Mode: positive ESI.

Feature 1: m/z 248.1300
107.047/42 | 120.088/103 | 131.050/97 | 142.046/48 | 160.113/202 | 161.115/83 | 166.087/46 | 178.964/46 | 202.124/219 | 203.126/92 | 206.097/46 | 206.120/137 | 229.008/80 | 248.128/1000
Best ion formula, uncertain: C14H18NO3+. Retention time: 2.5 min.

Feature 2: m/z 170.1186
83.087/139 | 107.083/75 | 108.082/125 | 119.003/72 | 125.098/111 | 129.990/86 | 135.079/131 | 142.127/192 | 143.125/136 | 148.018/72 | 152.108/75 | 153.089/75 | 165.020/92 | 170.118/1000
Best ion formula, uncertain: C9H16NO2+. Retention time: 2.0 min.

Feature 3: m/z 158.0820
106.995/63 | 112.077/103 = C6H10NO+ | 114.967/63 | 116.070/419 = C5H10NO2+ | 118.034/61 | 131.971/32 | 134.984/65 | 135.938/30 | 141.961/69 | 158.081/1000 = precursor
Tentatively N-acetylproline, CC(=O)N1CCCC1C(=O)O (C7H11NO3, [M+H]+). Retention time: 1.8 min.
Structure candidates for C7H11NO3 [M+H]+, most likely first: N-acetylproline, CC(=O)N1CCCC1C(=O)O (0.53) | Hydroxyethylclavam, O=C1CC2OC(CCO)CN12 (0.06) | methyl 2-acetyl-3-iminobutanoate, COC(=O)C(C(C)=N)C(C)=O (0.03) | not listed (0.38)

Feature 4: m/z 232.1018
104.053/230 = C4H10NS+ | 124.077/53 = C7H10NO+ | 133.034/86 = C5H9O2S+ | 133.158/57 | 138.092/161 = C8H12NO+ | 144.089/117 | 146.064/51 = C6H12NOS+ | 158.933/76 | 174.097/63 = C8H16NOS+ | 190.091/161 = C8H16NO2S+ | 191.088/67 | 201.000/53 | 210.958/51 | 232.101/1000 = precursor
Best ion formula, uncertain: C10H18NO3S+. Class: Carboxylic acids and derivatives. This scan alone may not settle the call. Retention time: 2.3 min.
Structure candidates for C10H17NO3S [M+H]+, most likely first: CSCCC(NC(C)=CC(C)=O)C(=O)O (in silico) (0.13) | not listed (0.87)

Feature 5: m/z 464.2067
76.021/89 = C2H6NS+ | 130.051/123 = C5H8NO3+ | 139.112/579 = C9H15O+ | 144.013/125 | 162.024/173 | 170.029/97 | 177.033/146 | 179.050/237 | 189.031/99 | 233.058/226 | 299.144/112 | 308.090/1000 = C10H18N3O6S+ | 389.172/89 = C17H29N2O6S+ | 446.198/97 = C19H32N3O7S+
Tentatively 4-hydroxynonenal glutathione, CCCCCC(O)C(CC=O)SCC(NC(=O)CCC(N)C(=O)O)C(=O)NCC(=O)O or a related isomer (C19H33N3O8S, [M+H]+). Class: Carboxylic acids and derivatives. Retention time: 2.0 min.
Structure candidates for C19H33N3O8S [M+H]+, most likely first: GSHNA, CCCCCC1OC(O)CC1SCC(NC(=O)CCC(N)C(=O)O)C(=O)NCC(=O)O (0.21) | 4-hydroxynonenal glutathione, CCCCCC(O)C(CC=O)SCC(NC(=O)CCC(N)C(=O)O)C(=O)NCC(=O)O (0.16) | not listed (0.63)

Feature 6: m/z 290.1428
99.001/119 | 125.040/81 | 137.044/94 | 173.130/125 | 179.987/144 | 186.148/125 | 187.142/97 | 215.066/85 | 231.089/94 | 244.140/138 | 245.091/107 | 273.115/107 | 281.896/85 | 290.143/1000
Best ion formula, uncertain: C13H24NO4S+. This scan alone may not settle the call. Retention time: 2.3 min.

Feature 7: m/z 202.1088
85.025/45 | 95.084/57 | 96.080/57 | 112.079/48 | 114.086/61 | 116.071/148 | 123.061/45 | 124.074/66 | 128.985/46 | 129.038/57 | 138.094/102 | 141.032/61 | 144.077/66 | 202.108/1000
The ion is C9H16NO4+. This scan alone may not settle the call. Retention time: 1.9 min.

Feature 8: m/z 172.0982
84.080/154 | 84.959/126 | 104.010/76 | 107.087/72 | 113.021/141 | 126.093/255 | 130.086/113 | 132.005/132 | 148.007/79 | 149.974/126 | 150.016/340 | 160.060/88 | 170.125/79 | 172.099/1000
Best ion formula, uncertain: C8H14NO3+. This scan alone may not settle the call. Retention time: 2.0 min.

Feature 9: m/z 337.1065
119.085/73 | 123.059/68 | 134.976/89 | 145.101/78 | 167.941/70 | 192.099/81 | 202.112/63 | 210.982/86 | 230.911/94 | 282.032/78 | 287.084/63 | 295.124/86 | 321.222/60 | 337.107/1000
Best ion formula, uncertain: C18H18NaO5+. Another ion of the same compound would help confirm this. Retention time: 2.5 min.

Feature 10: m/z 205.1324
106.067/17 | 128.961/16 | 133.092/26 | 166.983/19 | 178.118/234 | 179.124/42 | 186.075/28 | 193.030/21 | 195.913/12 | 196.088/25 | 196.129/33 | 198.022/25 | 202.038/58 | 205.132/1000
The ion is C10H18N2NaO+. Another ion of the same compound would help confirm this. Retention time: 2.4 min.

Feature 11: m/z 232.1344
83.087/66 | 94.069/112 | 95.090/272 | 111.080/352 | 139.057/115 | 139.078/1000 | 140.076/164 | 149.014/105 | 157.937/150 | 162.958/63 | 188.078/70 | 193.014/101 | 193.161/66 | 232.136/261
Best ion formula, uncertain: C14H18NO2+. This scan alone may not settle the call. Some main peaks are unassigned, so the spectrum may be mixed. Retention time: 2.7 min.

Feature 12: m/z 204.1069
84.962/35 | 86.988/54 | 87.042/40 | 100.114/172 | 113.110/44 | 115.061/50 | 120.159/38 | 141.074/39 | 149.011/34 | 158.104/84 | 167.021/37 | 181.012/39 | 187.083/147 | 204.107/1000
The ion is C9H18NO2S+. This scan alone may not settle the call. Retention time: 2.1 min.

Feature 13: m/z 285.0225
92.050/134 = C6H6N+ | 108.045/138 = C6H6NO+ | 156.012/1000 = C6H6NO2S+ | 157.016/98 | 285.022/948 = precursor
Tentatively Sulfachloropyridazine, Nc1ccc(S(=O)(=O)Nc2ccc(Cl)nn2)cc1 (C10H9ClN4O2S, [M+H]+). Class: Benzene and substituted derivatives. Retention time: 2.1 min.
Structure candidates for C10H9ClN4O2S [M+H]+, most likely first: Sulfachloropyridazine, Nc1ccc(S(=O)(=O)Nc2ccc(Cl)nn2)cc1 (0.65) | Sulfaclozine, Nc1ccc(S(=O)(=O)Nc2cncc(Cl)n2)cc1 (0.04) | not listed (0.31)

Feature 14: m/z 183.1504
84.966/85 | 131.975/73 | 141.958/132 | 142.957/65 | 144.980/51 | 147.028/77 | 156.035/67 | 156.139/811 = C9H18NO+ | 156.177/65 | 157.142/69 | 159.969/181 | 164.977/53 | 177.982/140 | 183.150/1000 = precursor
Ion C10H19N2O+, likely [M+H]+ of C10H18N2O; structure open. This scan alone may not settle the call. Retention time: 2.4 min.

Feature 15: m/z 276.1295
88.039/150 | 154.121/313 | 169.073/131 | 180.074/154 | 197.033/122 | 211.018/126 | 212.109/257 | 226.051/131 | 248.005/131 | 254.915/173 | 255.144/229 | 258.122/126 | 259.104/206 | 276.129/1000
Mass differences fit NH3 to 259.104. Low-mass fragments fit 88.039 C3H6NO2+. Retention time: 2.0 min.

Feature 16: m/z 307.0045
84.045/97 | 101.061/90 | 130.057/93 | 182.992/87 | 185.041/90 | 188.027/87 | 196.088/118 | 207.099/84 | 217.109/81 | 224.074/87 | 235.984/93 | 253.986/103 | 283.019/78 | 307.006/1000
The ion is C10H9ClN4NaO2S+. Another ion of the same compound would help confirm this. Retention time: 2.1 min.

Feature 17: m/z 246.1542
76.020/16 | 81.070/32 = C6H9+ | 83.085/22 = C6H11+ | 101.047/12 | 120.083/11 = C5H14NS+ | 123.121/22 | 141.963/11 | 142.160/94 = C9H20N+ | 157.106/16 = C9H17S+ | 200.149/80 = C11H22NS+ | 203.976/13 | 229.128/110 = C12H21O2S+ | 230.130/34 | 246.154/1000 = precursor
Tentatively 2-octyl-1,3-thiazolidine-4-carboxylic acid, CCCCCCCCC1NC(C(=O)O)CS1 (C12H23NO2S, [M+H]+). Class: Carboxylic acids and derivatives. Retention time: 2.7 min.
Structure candidates for C12H23NO2S [M+H]+, most likely first: 2-octyl-1,3-thiazolidine-4-carboxylic acid, CCCCCCCCC1NC(C(=O)O)CS1 (0.51) | not listed (0.49)

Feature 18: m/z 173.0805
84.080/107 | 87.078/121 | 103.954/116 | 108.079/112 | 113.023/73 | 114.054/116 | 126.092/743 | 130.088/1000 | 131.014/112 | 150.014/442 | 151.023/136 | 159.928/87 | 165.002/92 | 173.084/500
Unknown. Retention time: 1.9 min.

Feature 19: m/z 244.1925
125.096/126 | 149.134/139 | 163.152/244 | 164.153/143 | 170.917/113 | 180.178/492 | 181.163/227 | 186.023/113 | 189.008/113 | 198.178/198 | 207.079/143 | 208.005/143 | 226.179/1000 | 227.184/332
Tentatively N-Undecanoylglycine, CCCCCCCCCCC(=O)NCC(=O)O or a related isomer (C13H25NO3, [M+H]+). Some main peaks are unassigned, so the spectrum may be mixed. Retention time: 2.6 min.

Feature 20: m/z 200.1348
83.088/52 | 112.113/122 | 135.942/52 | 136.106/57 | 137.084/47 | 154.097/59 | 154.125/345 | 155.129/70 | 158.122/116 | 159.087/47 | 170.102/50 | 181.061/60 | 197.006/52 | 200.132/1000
No annotation. Retention time: 2.3 min.

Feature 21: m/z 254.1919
123.040/12 | 133.067/12 | 174.109/9 | 184.035/13 | 193.085/14 | 195.106/14 | 209.127/20 | 210.129/14 = C15H16N+ | 220.052/13 | 224.144/235 = C16H18N+ | 225.147/24 | 254.192/1000 = precursor
Best ion formula, uncertain: C18H24N+. This scan alone may not settle the call. Retention time: 2.5 min.

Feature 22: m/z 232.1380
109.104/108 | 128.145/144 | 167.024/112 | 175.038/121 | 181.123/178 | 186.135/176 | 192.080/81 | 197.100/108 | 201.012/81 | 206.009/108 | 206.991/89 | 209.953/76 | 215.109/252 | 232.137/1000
Mass differences fit H2O + NH3 to 197.100. Low-mass fragments fit 128.145 C8H18N+. Retention time: 2.5 min.

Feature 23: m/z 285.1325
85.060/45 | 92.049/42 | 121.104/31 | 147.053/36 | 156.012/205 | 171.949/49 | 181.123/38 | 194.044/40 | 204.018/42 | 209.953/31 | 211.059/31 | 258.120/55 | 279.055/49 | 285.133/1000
Best ion formula, uncertain: C12H22NaO6+. Another ion of the same compound would help confirm this. Retention time: 2.2 min.

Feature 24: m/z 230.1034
84.044/37 = C4H6NO+ | 96.079/55 | 100.073/54 | 115.968/31 | 120.080/29 = C8H10N+ | 124.079/155 | 142.087/103 = C7H12NO2+ | 170.083/470 = C8H12NO3+ | 171.087/76 | 172.046/35 | 175.039/43 | 184.098/89 = C9H14NO3+ | 188.089/67 | 230.103/1000 = precursor
Best ion formula, uncertain: C10H16NO5+. This scan alone may not settle the call. Retention time: 1.9 min.

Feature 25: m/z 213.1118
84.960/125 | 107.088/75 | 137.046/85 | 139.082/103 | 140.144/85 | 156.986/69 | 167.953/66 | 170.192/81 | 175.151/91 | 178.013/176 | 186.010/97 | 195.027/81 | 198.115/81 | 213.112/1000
Best ion formula, uncertain: C11H17O4+. This scan alone may not settle the call. Retention time: 2.3 min.

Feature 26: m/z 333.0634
85.026/108 = C2H6NaO2+ | 119.085/82 | 120.087/82 | 149.059/781 | 152.112/76 | 163.114/73 | 173.115/85 | 221.013/70 | 236.965/94 | 241.129/70 | 248.004/114 = C11H6NO4S+ | 261.027/85 | 331.209/202 | 333.063/1000 = precursor
Tentatively Sulfadimethoxine, COc1cc(NS(=O)(=O)c2ccc(N)cc2)nc(OC)n1 (C12H14N4O4S, [M+Na]+). Another ion of the same compound would help confirm this. Retention time: 2.4 min.

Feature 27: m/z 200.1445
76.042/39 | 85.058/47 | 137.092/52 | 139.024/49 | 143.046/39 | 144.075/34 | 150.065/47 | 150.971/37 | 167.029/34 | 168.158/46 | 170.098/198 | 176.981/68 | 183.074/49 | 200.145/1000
The ion is C14H18N+. This scan alone may not settle the call. Retention time: 2.2 min.

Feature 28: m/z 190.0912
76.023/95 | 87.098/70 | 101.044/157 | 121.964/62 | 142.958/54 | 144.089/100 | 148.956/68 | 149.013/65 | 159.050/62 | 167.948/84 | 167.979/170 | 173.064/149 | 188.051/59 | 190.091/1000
The ion is C8H16NO2S+. This scan alone may not settle the call. Retention time: 1.8 min.

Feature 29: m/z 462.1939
89.061/159 = C4H9O2+ | 120.080/140 = C8H10N+ | 132.107/136 | 137.092/256 = C4H13N2O3+ | 162.028/159 | 179.051/266 | 233.058/219 | 308.095/1000 = C10H18N3O6S+ | 310.086/176 | 399.676/143 | 451.250/176 | 459.289/176 | 460.181/150 | 460.236/196
Ion C19H32N3O8S+, likely [M+H]+ of C19H31N3O8S; structure open. Class: Carboxylic acids and derivatives. This scan alone may not settle the call. Retention time: 1.9 min.

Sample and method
Organism or sample type: Mus musculus
MS platform: maXis
This injection: treatment: saline, Streptococcus; material: fetal brain
Dataset: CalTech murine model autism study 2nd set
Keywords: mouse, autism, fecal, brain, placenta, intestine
